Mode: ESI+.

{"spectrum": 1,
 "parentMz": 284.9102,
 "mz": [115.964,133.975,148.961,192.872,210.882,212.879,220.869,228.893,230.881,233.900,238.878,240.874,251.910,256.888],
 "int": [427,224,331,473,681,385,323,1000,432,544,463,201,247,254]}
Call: Likely inorganic or metal-containing ion. (p = 0.80). Retention 11.3 min.

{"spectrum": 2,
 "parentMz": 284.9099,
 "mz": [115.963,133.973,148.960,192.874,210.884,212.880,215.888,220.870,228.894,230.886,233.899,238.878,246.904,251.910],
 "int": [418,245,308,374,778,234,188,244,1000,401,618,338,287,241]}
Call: Likely inorganic or metal-containing ion. (p = 0.80). Retention 10.7 min.

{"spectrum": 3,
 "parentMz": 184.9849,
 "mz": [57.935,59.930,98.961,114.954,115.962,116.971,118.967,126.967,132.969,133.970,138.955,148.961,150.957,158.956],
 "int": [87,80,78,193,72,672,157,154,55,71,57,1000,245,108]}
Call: Likely inorganic or metal-containing ion. (p = 0.80). Retention 10.6 min.

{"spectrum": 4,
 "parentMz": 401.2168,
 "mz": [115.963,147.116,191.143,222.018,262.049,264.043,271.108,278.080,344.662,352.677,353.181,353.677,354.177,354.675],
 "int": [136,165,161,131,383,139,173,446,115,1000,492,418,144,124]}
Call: Likely metal adduct ion. (p = 0.53). Retention 11.4 min.

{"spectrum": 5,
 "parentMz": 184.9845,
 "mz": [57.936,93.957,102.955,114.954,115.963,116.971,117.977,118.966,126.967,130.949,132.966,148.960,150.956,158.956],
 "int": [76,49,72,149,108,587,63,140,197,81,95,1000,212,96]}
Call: Likely inorganic or metal-containing ion. (p = 0.80). Retention 11.2 min.

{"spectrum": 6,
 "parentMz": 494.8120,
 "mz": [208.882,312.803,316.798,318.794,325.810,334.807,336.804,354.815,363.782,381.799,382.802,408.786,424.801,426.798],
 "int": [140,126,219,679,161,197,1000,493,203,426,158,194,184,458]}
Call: Likely inorganic or metal-containing ion. A better scan would help confirm this. (p = 0.78). Retention 10.6 min.

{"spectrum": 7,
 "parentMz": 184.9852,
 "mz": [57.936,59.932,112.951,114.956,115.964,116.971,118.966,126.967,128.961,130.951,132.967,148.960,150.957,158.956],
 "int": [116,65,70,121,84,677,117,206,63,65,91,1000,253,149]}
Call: Likely inorganic or metal-containing ion. (p = 0.80). Retention 11.7 min.

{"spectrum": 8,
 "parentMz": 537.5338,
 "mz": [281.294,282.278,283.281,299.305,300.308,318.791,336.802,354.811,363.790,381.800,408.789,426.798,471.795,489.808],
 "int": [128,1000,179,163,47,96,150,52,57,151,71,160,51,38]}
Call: Tentatively N-[2-(hexadecanoylamino)ethyl]hexadecanamide, CCCCCCCCCCCCCCCC(=O)NCCNC(=O)CCCCCCCCCCCCCCC or a related isomer (C34H68N2O2, [M+H]+). (p = 0.66). Retention 11.4 min.
Candidates for C34H68N2O2 [M+H]+, with the chance of each: 66% N-[2-(hexadecanoylamino)ethyl]hexadecanamide, CCCCCCCCCCCCCCCC(=O)NCCNC(=O)CCCCCCCCCCCCCCC | 34% something else
Peaks: 299.305 C18H39N2O+ | 282.278 C18H36NO+ | 281.294 C18H37N2+

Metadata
Organism or sample type: Mus musculus
Instrument: impact
Preparation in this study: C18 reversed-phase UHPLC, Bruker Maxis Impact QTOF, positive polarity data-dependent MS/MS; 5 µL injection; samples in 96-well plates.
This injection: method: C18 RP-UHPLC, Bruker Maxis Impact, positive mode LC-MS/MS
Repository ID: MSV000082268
